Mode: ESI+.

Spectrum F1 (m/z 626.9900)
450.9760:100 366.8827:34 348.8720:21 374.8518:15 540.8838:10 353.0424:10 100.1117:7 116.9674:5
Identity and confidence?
Reads as inorganic or metal-containing ion. Estimated probability 0.80. Eluted at 4741 s.

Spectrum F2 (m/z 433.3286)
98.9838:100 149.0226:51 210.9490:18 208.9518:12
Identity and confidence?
Best ion formula, uncertain: C27H45O4+. Much of the strong signal is not assigned to this ion. Eluted at 4768 s.

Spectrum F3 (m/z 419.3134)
149.0225:100[C8H5O3+] 100.1116:16 360.8363:7 361.0160:7 101.1151:6 137.0561:5 197.0787:5 109.1007:4[C8H13+] 331.2968:4[C23H39O+ (loss of C3H4O3)] 304.9262:4 95.0848:4[C7H11+]
Best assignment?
Best ion formula, uncertain: C26H43O4+. This scan alone may not settle the call. Estimated probability 0.89. Eluted at 4810 s.

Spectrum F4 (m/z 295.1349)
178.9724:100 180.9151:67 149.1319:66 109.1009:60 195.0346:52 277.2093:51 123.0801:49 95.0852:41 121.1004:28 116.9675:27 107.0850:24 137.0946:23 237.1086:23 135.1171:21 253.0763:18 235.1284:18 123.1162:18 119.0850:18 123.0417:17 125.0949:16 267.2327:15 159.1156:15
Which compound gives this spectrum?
Small ions: 159.1156 C12H15+, 149.1319 C11H17+, 123.1162 C9H15+, 123.0801 C8H11O+, 121.1004 C9H13+, 119.0850 C9H11+, 109.1009 C8H13+, 107.0850 C8H11+, 95.0852 C7H11+. Eluted at 4772 s.

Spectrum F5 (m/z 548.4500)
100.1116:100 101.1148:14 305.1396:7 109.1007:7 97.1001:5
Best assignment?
Tentative formulas, best first: C30H62NO7+ (46% of fragment height). Assuming C30H62NO7+: fragments: 109.1007 C8H13+, 97.1001 C7H13+. Eluted at 4821 s.

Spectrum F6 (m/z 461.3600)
149.0226:100[C8H5O3+] 387.1696:11 100.1117:10 255.1184:7
Which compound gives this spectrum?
C29H49O4+; most likely C29H48O4 as [M+H]+. No structure assigned. Estimated probability 0.90. Eluted at 4746 s.
Structure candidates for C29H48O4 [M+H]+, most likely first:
  16% 1-O-decyl 2-O-undecyl benzene-1,2-dicarboxylate, CCCCCCCCCCCOC(=O)c1ccccc1C(=O)OCCCCCCCCCC
  10% 2-henicosoxycarbonylbenzoic acid, CCCCCCCCCCCCCCCCCCCCCOC(=O)c1ccccc1C(=O)O
  3% 2-O-heptan-2-yl 1-O-tetradecyl benzene-1,2-dicarboxylate, CCCCCCCCCCCCCCOC(=O)c1ccccc1C(=O)OC(C)CCCCC
  71% not listed

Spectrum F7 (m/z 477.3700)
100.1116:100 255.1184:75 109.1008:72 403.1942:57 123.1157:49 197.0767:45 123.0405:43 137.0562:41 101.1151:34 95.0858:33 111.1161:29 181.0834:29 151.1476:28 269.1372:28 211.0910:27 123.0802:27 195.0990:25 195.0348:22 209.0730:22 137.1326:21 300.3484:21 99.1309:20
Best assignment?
Small ions: 151.1476 C11H19+, 137.1326 C10H17+, 123.1157 C9H15+, 123.0802 C8H11O+, 111.1161 C8H15+, 109.1008 C8H13+, 100.1116 C6H14N+, 95.0858 C7H11+. Eluted at 4734 s.

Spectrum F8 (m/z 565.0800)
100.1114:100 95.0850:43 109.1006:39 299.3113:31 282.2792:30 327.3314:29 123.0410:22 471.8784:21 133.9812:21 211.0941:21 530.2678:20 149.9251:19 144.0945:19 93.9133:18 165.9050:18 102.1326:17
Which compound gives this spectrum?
Best ion formula, uncertain: C16H27N2O16P2+. This scan alone may not settle the call. Eluted at 4789 s.

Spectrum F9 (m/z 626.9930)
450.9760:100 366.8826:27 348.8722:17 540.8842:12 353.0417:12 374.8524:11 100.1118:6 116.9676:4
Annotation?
Reads as inorganic or metal-containing ion. Estimated probability 0.80. Eluted at 4825 s.

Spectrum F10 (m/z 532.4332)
100.1117:100[C6H14N+] 133.0853:10 277.2162:7[C18H29O2+] 472.8731:7 297.0568:6 121.0639:5[C8H9O+] 165.0907:5[C10H13O2+] 237.0356:5 109.1008:4[C8H13+] 233.1895:4[C16H25O+]
What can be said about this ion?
Best ion formula, uncertain: C33H58NO4+. This scan alone may not settle the call. Estimated probability 0.74. Eluted at 4820 s.

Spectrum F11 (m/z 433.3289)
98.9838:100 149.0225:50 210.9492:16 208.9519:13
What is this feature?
Best ion formula, uncertain: C27H45O4+. Much of the strong signal is not assigned to this ion. Eluted at 4828 s.

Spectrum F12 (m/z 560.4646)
100.1117:100[C6H14N+] 123.0786:7 251.1426:5[C18H19O+] 239.0349:5 260.8141:5 95.0851:5[C7H11+] 475.5400:5 427.1396:5 288.8574:5 133.0679:4 195.0338:4 255.1201:4 340.2271:4 510.8614:4 235.9804:4
Annotation?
Best ion formula, uncertain: C35H62NO4+. This scan alone may not settle the call. Estimated probability 0.76. Eluted at 4837 s.

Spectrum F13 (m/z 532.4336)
100.1117:100[C6H14N+] 133.0848:11 277.2154:7[C18H29O2+] 472.8705:7 165.0898:4[C10H13O2+] 297.0568:4
Annotation?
Best ion formula, uncertain: C33H58NO4+. This scan alone may not settle the call. Estimated probability 0.75. Eluted at 4757 s.

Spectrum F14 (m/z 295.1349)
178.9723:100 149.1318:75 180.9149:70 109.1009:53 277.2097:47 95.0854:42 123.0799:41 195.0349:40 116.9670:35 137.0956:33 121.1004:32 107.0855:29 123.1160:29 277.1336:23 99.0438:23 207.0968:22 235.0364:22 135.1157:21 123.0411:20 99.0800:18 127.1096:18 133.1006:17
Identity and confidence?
Small ions: 149.1318 C11H17+, 137.0956 C9H13O+, 135.1157 C10H15+, 133.1006 C10H13+, 123.1160 C9H15+, 123.0799 C8H11O+, 121.1004 C9H13+, 109.1009 C8H13+, 107.0855 C8H11+, 99.0800 C6H11O+, 99.0438 C5H7O2+, 95.0854 C7H11+. Eluted at 4832 s.

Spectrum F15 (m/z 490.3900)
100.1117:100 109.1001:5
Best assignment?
Small ions: 100.1117 C6H14N+. Tentative formulas, best first: C27H56NO4S+ (56% of fragment height). Eluted at 4784 s.

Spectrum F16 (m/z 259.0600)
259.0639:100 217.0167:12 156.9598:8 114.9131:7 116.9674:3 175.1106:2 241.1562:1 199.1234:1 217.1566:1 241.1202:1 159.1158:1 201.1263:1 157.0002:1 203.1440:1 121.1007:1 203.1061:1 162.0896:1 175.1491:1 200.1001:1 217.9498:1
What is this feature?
No confident match or formula. Eluted at 4754 s.

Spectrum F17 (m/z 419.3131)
149.0226:100[C8H5O3+] 100.1118:10 304.9225:6 361.0126:5 123.0412:5 123.0802:5[C8H11O+] 101.1153:4 360.8373:4 137.0571:4
Which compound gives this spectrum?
Best ion formula, uncertain: C26H43O4+. Likely class: Benzene and substituted derivatives. This scan alone may not settle the call. Estimated probability 0.78. Eluted at 4749 s.
Structure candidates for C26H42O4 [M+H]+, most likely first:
  6% Diisononyl phthalate, CC(C)CCCCCCOC(=O)c1ccccc1C(=O)OCCCCCCC(C)C
  3% Octyl decyl phthalate, CCCCCCCCCCOC(=O)c1ccccc1C(=O)OCCCCCCCC
  3% Dinonyl phthalate, CCCCCCCCCOC(=O)c1ccccc1C(=O)OCCCCCCCCC
  3% 1-O-dodecyl 2-O-(4-methylpentyl) benzene-1,2-dicarboxylate, CCCCCCCCCCCCOC(=O)c1ccccc1C(=O)OCCCC(C)C
  85% not listed

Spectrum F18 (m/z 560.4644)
100.1117:100[C6H14N+] 231.2375:4
Which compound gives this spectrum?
Best ion formula, uncertain: C35H62NO4+. Estimated probability 0.72. Eluted at 4778 s.

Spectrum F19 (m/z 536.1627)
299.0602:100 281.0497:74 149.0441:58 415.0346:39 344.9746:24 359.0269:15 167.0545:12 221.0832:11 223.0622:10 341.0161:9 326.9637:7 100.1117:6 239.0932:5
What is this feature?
Small ions: 149.0441 C5H9O5+, 100.1117 C6H14N+. Eluted at 4822 s.

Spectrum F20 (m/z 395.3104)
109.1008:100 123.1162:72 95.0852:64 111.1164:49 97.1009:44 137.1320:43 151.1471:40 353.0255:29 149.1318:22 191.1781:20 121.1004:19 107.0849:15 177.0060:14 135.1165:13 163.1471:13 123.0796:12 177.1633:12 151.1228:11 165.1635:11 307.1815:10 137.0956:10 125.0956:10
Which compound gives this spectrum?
Small ions: 165.1635 C12H21+, 163.1471 C12H19+, 151.1471 C11H19+, 151.1228 C9H15N2+, 149.1318 C11H17+, 137.1320 C10H17+, 137.0956 C9H13O+, 135.1165 C10H15+, 125.0956 C8H13O+, 123.1162 C9H15+, 121.1004 C9H13+, 111.1164 C8H15+, 109.1008 C8H13+, 107.0849 C8H11+, 97.1009 C7H13+, 95.0852 C7H11+. Eluted at 4732 s.

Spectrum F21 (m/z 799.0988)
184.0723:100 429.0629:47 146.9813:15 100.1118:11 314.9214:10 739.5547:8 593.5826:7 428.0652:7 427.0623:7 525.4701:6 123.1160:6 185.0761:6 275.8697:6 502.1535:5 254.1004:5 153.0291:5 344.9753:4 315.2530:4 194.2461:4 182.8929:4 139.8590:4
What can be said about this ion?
Small ions: 123.1160 C9H15+, 100.1118 C6H14N+. Eluted at 4752 s.

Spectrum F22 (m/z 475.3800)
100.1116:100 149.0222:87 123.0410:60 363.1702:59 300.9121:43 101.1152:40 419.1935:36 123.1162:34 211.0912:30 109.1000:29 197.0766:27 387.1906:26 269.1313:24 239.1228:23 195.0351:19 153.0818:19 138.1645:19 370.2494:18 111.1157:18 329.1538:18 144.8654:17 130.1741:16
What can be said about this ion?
Small ions: 123.1162 C9H15+, 109.1000 C8H13+, 100.1116 C6H14N+. Eluted at 4800 s.

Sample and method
Sample origin: Mus musculus
Acquired on: LTQ Orbitrap Velos
Sample metadata: time: 7 days; method: lipidomics LC-MS/MS positive mode, LTQ Orbitrap Velos; material: lung
Data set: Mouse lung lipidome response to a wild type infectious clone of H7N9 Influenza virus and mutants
Keywords: omics, lipidomics, H7N9
